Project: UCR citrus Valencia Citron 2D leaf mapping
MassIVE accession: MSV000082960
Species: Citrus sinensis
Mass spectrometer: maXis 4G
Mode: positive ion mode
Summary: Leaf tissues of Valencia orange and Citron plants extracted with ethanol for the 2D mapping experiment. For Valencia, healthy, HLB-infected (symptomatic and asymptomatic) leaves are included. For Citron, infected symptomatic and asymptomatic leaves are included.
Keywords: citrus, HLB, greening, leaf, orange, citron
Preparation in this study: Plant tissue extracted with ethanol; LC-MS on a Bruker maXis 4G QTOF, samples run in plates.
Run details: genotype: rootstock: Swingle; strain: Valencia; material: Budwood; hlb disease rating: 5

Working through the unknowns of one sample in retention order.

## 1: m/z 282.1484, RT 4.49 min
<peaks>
121.064 / 37 [C8H9O+]
131.027 / 11
131.048 / 45 [C9H7O+]
132.043 / 4 [C8H6NO+]
152.106 / 9 [C9H14NO+]
162.093 / 10
164.985 / 4
175.100 / 4
205.142 / 5
219.013 / 4
221.013 / 5
229.996 / 4
230.028 / 4
238.135 / 5
253.917 / 5
264.224 / 4
269.922 / 3
282.150 / 100 [precursor]
</peaks>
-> C18H20NO2+; most likely C18H19NO2 as [M+H]+. No structure assigned. Estimated probability 0.82.

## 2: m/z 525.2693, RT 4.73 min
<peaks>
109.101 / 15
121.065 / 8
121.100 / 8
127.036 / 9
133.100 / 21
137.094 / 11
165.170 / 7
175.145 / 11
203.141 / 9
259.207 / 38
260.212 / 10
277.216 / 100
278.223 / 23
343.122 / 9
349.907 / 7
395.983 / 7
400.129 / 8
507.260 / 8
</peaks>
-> Low-mass fragments fit 121.100 C9H13+, 109.101 C8H13+. No confident formula. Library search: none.

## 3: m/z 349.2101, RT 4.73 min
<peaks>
86.095 / 8 [C5H12N+]
120.079 / 52 [C8H10N+]
128.114 / 7
136.013 / 7
157.110 / 7
171.076 / 6 [C7H11N2O3+]
194.068 / 6
194.116 / 100 [C11H16NO2+]
197.043 / 29
197.133 / 7 [C15H17+]
199.090 / 6
233.919 / 6
282.910 / 6
326.083 / 8
337.405 / 7
339.384 / 6
347.070 / 8
347.113 / 23
</peaks>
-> C19H29N2O4+; most likely C19H28N2O4 as [M+H]+. No structure assigned. A better scan would help confirm this. Estimated probability 0.92.
Ranked candidates for C19H28N2O4 [M+H]+: CCOC(=O)C(Cc1ccccc1)NC(=O)C(CC(C)C)NC(C)=O (in silico), p=18% | CCOC(=O)C(Cc1ccccc1)NC(=O)C(NC(C)=O)C(C)CC, p=7% | none of these, p=75%

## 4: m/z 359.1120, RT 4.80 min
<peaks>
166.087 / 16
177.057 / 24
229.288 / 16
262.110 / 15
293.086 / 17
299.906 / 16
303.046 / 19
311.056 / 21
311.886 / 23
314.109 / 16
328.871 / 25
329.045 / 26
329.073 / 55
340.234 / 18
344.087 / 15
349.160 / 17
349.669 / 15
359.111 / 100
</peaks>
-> Precursor loses C4H8 to 303.046. No confident formula. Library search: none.

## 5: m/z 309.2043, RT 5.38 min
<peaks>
83.042 / 8
95.046 / 12
109.061 / 10
113.059 / 44 [C6H9O2+]
123.046 / 7
147.082 / 8
177.009 / 6
187.149 / 7
217.158 / 12 [C15H21O+ (C3H8O3 lost)]
229.083 / 27
231.055 / 6
245.199 / 12
267.089 / 7
269.921 / 7
273.185 / 13 [C18H25O2+ (2 H2O lost)]
291.195 / 100 [C18H27O3+ (H2O lost)]
292.200 / 16
303.936 / 7
</peaks>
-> Ion formula probably C18H29O4+. Estimated probability 0.83.

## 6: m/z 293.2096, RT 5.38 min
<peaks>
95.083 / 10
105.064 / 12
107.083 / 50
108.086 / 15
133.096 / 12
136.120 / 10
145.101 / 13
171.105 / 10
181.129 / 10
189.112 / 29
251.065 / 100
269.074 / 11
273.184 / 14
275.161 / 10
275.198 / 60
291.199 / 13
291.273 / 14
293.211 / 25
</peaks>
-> Ion formula probably C18H29O3+. Some main peaks are unassigned, so the spectrum may be mixed.

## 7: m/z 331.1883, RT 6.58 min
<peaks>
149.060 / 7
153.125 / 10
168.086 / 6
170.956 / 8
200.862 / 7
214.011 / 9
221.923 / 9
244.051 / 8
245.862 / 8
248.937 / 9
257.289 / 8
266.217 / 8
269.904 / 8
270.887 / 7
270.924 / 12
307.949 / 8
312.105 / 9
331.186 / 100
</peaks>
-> Ion formula probably C18H28NaO4+. This ion alone may not settle the call.

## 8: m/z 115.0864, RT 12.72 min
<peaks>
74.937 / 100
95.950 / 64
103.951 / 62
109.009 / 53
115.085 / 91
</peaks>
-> Ion formula probably C5H11N2O+.

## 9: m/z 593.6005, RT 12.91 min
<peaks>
284.811 / 6
309.323 / 17 [C20H41N2+]
310.310 / 100 [C20H40NO+]
311.312 / 16
327.337 / 22 [C20H43N2O+]
328.337 / 12
338.334 / 4
369.776 / 5
593.599 / 66 [precursor]
</peaks>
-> [M+H]+ of C38H76N2O2; a weak lead is CCCCCCCCCCCCCCCCCC(=O)NCCNC(=O)CCCCCCCCCCCCCCCCC or something close to it. A better scan would help confirm this. Estimated probability 0.68.
Ranked candidates for C38H76N2O2 [M+H]+: CCCCCCCCCCCCCCCCCC(=O)NCCNC(=O)CCCCCCCCCCCCCCCCC, p=68% | none of these, p=32%
